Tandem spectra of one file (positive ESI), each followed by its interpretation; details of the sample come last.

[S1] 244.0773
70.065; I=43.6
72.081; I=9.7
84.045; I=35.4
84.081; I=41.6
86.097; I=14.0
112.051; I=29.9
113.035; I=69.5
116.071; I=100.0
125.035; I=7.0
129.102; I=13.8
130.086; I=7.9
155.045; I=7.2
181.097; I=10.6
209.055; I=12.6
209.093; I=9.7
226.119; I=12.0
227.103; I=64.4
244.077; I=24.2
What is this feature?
Tentative composition C8H15NNaO6+. This spectrum alone may not be enough to confirm it. RT 0.4 min.
Ranked candidates for C8H15NO6 [M+Na]+: CN(C=O)C1C(O)OC(CO)C(O)C1O: 0.13; N-acetylglucosamine, CC(=O)NC1C(O)OC(CO)C(O)C1O: 0.05; not listed: 0.82
Assigned peaks: 70.065 C4H8N+ (C4H7NaO6 lost); 72.081 C4H10N+ (C4H5NaO6 lost); 84.045 C4H6NO+ (C4H9NaO5 lost); 84.081 C5H10N+ (C3H5NaO6 lost); 86.097 C5H12N+ (C3H3NaO6 lost); 116.071 C5H10NO2+ (C3H5NaO4 lost); 130.086 C6H12NO2+ (C2H3NaO4 lost); 244.077 C8H15NNaO6+ (precursor)

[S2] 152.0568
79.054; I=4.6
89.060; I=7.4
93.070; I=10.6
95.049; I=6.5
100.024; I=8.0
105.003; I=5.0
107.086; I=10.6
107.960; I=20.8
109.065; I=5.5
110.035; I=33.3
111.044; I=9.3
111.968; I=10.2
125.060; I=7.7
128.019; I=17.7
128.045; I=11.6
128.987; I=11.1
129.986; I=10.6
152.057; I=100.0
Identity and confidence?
Tentative composition C5H6N5O+. RT 0.4 min.

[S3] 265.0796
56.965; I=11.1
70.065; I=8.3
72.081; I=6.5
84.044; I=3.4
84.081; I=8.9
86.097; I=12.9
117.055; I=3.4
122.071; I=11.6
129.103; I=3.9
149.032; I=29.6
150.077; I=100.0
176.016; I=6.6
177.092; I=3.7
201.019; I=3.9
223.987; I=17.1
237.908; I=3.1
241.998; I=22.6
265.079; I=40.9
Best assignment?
Likely Thymidine, Cc1cn(C2CC(O)C(CO)O2)c(=O)[nH]c1=O (C10H14N2O5, [M+Na]+). Class: Pyrimidine nucleosides. RT 0.5 min.
Ranked candidates for C10H14N2O5 [M+Na]+: Thymidine, Cc1cn(C2CC(O)C(CO)O2)c(=O)[nH]c1=O: 0.79; not listed: 0.21
Assigned peaks: 70.065 C4H8N+ (C6H6NNaO5 lost); 72.081 C4H10N+ (C6H4NNaO5 lost); 84.081 C5H10N+ (C5H4NNaO5 lost); 86.097 C5H12N+ (C5H2NNaO5 lost); 149.032 C5H6N2NaO2+ (C5H8O3 lost); 265.079 C10H14N2NaO5+ (precursor)

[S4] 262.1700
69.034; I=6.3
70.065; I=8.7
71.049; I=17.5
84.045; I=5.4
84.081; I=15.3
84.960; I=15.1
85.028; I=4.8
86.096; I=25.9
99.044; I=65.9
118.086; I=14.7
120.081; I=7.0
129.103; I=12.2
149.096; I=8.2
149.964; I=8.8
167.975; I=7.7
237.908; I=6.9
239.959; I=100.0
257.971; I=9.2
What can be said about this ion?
Small ions: 129.103 C6H13N2O+, 86.096 C5H12N+, 84.081 C5H10N+, 84.045 C4H6NO+, 70.065 C4H8N+. Often a marker: 86.096 (leucine or isoleucine immonium), 84.081 (lysine or pipecolate immonium); isomers are possible. RT 0.5 min.

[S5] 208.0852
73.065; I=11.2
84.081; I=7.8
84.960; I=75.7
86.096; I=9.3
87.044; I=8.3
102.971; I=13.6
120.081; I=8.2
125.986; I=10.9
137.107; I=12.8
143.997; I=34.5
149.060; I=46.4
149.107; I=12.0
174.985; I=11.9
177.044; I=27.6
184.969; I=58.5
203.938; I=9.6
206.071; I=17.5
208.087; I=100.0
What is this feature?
Likely calcium adduct ion: CaC6H18NO4+. RT 0.6 min.

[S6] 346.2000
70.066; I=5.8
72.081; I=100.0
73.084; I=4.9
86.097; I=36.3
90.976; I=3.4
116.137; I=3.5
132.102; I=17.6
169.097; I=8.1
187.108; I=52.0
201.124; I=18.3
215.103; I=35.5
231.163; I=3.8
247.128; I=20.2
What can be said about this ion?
Likely formula C15H27N3O6 ([M+H]+, ion C15H28N3O6+). This scan alone may not settle the call. RT 1.9 min.
Ranked candidates for C15H27N3O6 [M+H]+: Val-Asp-Ile, CCC(C)C(NC(=O)C(CC(=O)O)NC(=O)C(N)C(C)C)C(=O)O: 0.07; Val-Asp-Leu, CC(C)CC(NC(=O)C(CC(=O)O)NC(=O)C(N)C(C)C)C(=O)O: 0.05; not listed: 0.88
Assigned peaks: 70.066 C4H8N+; 72.081 C4H10N+; 86.097 C5H12N+; 132.102 C6H14NO2+; 169.097 C8H13N2O2+ (C7H15NO4 lost); 187.108 C8H15N2O3+ (C7H13NO3 lost); 201.124 C9H17N2O3+ (C6H11NO3 lost); 215.103 C9H15N2O4+ (C6H13NO2 lost); 247.128 C10H19N2O5+ (C5H9NO lost)

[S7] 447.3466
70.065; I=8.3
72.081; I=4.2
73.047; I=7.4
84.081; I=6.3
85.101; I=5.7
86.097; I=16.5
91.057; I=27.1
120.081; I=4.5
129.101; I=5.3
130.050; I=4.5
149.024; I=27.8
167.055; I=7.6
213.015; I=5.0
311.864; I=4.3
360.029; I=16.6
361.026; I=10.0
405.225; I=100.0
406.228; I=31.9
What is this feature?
Small ions: 86.097 C5H12N+, 85.101 C6H13+, 84.081 C5H10N+, 70.065 C4H8N+. Often a marker: 86.097 (leucine or isoleucine immonium); isomers are possible. RT 2.5 min.

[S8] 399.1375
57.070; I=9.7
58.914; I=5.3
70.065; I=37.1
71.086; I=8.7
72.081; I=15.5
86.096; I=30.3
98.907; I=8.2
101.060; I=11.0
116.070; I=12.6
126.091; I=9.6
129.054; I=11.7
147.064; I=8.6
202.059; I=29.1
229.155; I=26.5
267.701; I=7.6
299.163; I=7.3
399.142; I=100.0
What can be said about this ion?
Small ions: 116.070 C5H10NO2+, 86.096 C5H12N+, 72.081 C4H10N+, 71.086 C5H11+, 70.065 C4H8N+, 57.070 C4H9+. Often a marker: 86.096 (leucine or isoleucine immonium), 70.065 (proline immonium); isomers are possible. RT 2.5 min.

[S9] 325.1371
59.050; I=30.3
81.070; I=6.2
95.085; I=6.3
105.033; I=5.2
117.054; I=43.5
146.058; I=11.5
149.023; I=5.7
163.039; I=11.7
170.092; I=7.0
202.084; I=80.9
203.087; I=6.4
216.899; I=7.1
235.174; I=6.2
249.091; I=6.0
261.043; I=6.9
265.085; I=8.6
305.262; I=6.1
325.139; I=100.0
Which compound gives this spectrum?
Small ions: 117.054 C5H9O3+, 95.085 C7H11+, 81.070 C6H9+, 59.050 C3H7O+. RT 2.7 min.

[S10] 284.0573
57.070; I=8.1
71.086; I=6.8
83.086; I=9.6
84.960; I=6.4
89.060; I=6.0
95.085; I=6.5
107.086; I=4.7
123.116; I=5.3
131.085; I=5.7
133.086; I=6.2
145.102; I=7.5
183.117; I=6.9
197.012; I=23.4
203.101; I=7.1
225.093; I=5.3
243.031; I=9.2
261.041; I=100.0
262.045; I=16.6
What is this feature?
Small ions: 145.102 C11H13+, 131.085 C10H11+, 95.085 C7H11+, 89.060 C4H9O2+, 83.086 C6H11+, 71.086 C5H11+, 57.070 C4H9+. RT 2.7 min.

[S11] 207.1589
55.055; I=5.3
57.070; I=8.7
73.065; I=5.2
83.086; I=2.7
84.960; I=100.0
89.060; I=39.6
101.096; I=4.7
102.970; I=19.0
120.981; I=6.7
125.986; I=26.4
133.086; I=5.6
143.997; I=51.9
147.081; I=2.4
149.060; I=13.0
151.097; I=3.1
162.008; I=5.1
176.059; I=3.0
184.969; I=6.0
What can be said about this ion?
The ion is C10H23O4+. This scan alone may not settle the call. Much of the strong signal is not assigned to this ion. RT 2.8 min.

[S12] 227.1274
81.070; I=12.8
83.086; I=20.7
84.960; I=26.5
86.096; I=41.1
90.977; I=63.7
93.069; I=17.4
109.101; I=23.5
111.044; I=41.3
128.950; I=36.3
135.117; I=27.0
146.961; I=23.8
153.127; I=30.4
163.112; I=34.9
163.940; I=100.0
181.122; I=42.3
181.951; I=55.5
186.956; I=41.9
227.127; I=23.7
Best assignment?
Neutral losses: CH2O2 to 181.122, CH2O2 + H2O to 163.112, C2H2O3 to 153.127, C6H10O4 to 81.070. Small ions: 135.117 C10H15+, 109.101 C8H13+, 93.069 C7H9+, 86.096 C5H12N+, 83.086 C6H11+, 81.070 C6H9+. Often a marker: 86.096 (leucine or isoleucine immonium); isomers are possible. RT 3.0 min.

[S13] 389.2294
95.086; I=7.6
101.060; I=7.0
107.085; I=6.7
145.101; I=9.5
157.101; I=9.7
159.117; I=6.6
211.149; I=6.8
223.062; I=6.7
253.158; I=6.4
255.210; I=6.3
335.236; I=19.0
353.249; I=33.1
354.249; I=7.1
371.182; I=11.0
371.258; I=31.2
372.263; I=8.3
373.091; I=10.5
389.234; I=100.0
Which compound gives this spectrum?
Small ions: 159.117 C12H15+, 157.101 C12H13+, 145.101 C11H13+, 107.085 C8H11+, 95.086 C7H11+. RT 3.0 min.

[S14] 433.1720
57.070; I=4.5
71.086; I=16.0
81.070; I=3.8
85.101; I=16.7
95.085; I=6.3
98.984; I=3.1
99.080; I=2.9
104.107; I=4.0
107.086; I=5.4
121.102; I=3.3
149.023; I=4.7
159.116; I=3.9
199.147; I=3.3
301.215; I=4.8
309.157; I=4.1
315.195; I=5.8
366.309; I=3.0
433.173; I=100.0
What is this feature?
[M+Na]+ of C23H26N2O5; best candidate, uncertain: COc1cc(C=CC(=O)NCCCCNC(=O)C=Cc2ccc(O)cc2)ccc1O. Class: Cinnamic acids and derivatives. Another ion of the same compound would help confirm this. RT 3.2 min.
Assigned peaks: 57.070 C4H9+; 71.086 C5H11+; 81.070 C6H9+; 85.101 C6H13+; 95.085 C7H11+; 99.080 C6H11O+; 104.107 C5H14NO+; 107.086 C8H11+; 121.102 C9H13+; 149.023 C8H5O3+; 159.116 C12H15+; 199.147 C15H19+; 309.157 C17H22N2NaO2+ (C6H4O3 lost); 315.195 C21H26NNa+•; 433.173 C23H26N2NaO5+ (precursor)

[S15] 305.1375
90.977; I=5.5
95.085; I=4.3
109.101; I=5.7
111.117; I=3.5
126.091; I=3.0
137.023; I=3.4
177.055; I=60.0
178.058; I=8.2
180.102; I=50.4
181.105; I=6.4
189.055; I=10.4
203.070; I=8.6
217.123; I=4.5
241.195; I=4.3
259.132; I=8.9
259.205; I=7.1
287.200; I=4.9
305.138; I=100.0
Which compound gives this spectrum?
Tentative composition C15H22NaO5+. Another ion of the same compound would help confirm this. RT 3.2 min.

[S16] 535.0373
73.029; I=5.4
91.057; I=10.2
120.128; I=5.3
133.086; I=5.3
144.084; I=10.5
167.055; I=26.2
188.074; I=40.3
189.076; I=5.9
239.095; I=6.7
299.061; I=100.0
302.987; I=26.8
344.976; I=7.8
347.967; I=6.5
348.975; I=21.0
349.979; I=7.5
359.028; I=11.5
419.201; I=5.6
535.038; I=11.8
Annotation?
Small ions: 73.029 C3H5O2+. RT 3.4 min.

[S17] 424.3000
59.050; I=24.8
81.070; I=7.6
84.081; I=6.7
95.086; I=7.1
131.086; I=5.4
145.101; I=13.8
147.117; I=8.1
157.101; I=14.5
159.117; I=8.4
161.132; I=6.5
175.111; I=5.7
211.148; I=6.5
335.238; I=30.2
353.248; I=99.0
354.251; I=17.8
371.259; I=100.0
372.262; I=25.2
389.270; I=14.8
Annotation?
Small ions: 161.132 C12H17+, 159.117 C12H15+, 157.101 C12H13+, 147.117 C11H15+, 145.101 C11H13+, 131.086 C10H11+, 95.086 C7H11+, 84.081 C5H10N+, 81.070 C6H9+, 59.050 C3H7O+. RT 3.7 min.

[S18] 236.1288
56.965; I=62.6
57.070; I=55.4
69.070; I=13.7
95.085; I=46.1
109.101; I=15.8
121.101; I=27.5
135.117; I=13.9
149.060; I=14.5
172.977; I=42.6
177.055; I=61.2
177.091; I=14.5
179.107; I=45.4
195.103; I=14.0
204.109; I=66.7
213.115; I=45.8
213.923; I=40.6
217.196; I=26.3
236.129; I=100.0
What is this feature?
Neutral losses: C3H9N to 177.055. Small ions: 135.117 C10H15+, 121.101 C9H13+, 109.101 C8H13+, 95.085 C7H11+, 69.070 C5H9+, 57.070 C4H9+. RT 3.8 min.

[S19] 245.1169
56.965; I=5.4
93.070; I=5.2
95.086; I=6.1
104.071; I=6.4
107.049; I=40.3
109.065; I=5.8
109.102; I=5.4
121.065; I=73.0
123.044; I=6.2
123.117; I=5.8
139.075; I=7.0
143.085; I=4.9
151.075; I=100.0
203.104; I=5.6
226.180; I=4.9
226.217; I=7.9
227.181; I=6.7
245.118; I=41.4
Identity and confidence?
Likely Batatasin IV, COc1cc(O)cc(CCc2ccccc2O)c1 or a close isomer (C15H16O3, [M+H]+). Class: Stilbenes. RT 3.9 min.
Ranked candidates for C15H16O3 [M+H]+: Batatasin IV, COc1cc(O)cc(CCc2ccccc2O)c1: 0.39; COc1cc(O)cc(CCc2ccc(O)cc2)c1: 0.23; batatasin III, COc1cc(O)cc(CCc2cccc(O)c2)c1: 0.09; not listed: 0.29
Assigned peaks: 93.070 C7H9+ (C8H8O3 lost); 95.086 C7H11+ (C8H6O3 lost); 107.049 C7H7O+ (C8H10O2 lost); 109.065 C7H9O+ (C8H8O2 lost); 109.102 C8H13+ (C7H4O3 lost); 121.065 C8H9O+ (C7H8O2 lost); 123.044 C7H7O2+ (C8H10O lost); 139.075 C8H11O2+ (C7H6O lost); 143.085 C11H11+ (C4H6O3 lost); 151.075 C9H11O2+ (C6H6O lost); 245.118 C15H17O3+ (precursor)

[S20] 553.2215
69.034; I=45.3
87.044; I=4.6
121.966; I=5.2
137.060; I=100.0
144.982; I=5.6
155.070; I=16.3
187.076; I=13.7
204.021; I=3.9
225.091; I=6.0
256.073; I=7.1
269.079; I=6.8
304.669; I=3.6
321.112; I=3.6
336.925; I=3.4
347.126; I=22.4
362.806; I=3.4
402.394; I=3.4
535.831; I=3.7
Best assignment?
Ranked ion formulas (unconfirmed): C34H33O7+ 0.30. RT 4.1 min.

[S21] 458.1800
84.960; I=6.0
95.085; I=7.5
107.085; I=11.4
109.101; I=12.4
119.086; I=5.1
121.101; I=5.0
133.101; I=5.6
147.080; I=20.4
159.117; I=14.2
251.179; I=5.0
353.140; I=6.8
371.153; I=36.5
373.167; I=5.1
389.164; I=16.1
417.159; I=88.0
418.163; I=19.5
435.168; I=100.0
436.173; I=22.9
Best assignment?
Small ions: 159.117 C12H15+, 133.101 C10H13+, 119.086 C9H11+, 109.101 C8H13+, 107.085 C8H11+, 95.085 C7H11+. RT 4.3 min.

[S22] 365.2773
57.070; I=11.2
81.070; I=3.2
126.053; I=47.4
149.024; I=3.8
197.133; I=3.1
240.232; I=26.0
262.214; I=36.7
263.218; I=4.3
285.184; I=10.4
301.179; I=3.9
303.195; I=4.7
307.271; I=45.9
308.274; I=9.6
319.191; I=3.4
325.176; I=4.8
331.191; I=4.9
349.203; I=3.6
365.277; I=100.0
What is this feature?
Likely Lauramidopropyl betaine, CCCCCCCCCCCC(=O)NCCC[N+](C)(C)CC(=O)[O-] or a close isomer (C19H38N2O3, [M+Na]+). Class: Carboxylic acids and derivatives. RT 4.3 min.
Ranked candidates for C19H38N2O3 [M+Na]+: Lauramidopropyl betaine, CCCCCCCCCCCC(=O)NCCC[N+](C)(C)CC(=O)[O-]: 0.88; not listed: 0.12
Assigned peaks: 57.070 C4H9+; 81.070 C6H9+; 126.053 C4H9NNaO2+; 197.133 C15H17+ (C4H21N2NaO3 lost); 240.232 C15H30NO+ (C4H8NNaO2 lost); 262.214 C15H29NNaO+ (C4H9NO2 lost); 307.271 C17H36N2NaO+ (C2H2O2 lost); 365.277 C19H38N2NaO3+ (precursor)

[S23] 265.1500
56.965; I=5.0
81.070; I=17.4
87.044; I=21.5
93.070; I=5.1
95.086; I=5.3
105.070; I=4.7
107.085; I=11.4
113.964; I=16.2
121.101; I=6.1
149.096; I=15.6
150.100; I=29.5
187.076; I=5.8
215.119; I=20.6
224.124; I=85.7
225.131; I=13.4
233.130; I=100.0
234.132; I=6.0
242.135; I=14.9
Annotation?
Unknown. RT 4.3 min.

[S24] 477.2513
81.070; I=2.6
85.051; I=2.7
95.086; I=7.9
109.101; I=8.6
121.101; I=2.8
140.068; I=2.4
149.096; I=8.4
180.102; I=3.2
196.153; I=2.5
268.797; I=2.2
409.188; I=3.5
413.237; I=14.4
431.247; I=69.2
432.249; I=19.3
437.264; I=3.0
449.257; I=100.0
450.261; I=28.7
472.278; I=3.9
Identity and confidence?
Neutral losses: CO to 449.257, CH2O2 to 431.247, CH2O2 + H2O to 413.237. Small ions: 109.101 C8H13+, 95.086 C7H11+. Ranked ion formulas (unconfirmed): C27H33N4O4+ 0.08. RT 4.5 min.

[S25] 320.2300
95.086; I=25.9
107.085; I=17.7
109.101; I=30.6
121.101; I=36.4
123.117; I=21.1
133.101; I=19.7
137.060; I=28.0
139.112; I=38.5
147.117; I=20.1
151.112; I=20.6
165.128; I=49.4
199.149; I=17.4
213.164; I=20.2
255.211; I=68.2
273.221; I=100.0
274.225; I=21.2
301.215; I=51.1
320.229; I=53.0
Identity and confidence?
Tentative composition C20H31O3+. The selected precursor is its M+1 isotope peak. RT 4.7 min.

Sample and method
Organism or sample type: Rattus norvegicus
Mass spectrometer: Q Exactive
Study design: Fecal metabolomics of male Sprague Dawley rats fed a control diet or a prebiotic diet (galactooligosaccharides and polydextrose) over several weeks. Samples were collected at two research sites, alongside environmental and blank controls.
Material: feces
Data set: ONR RatStudy
Repository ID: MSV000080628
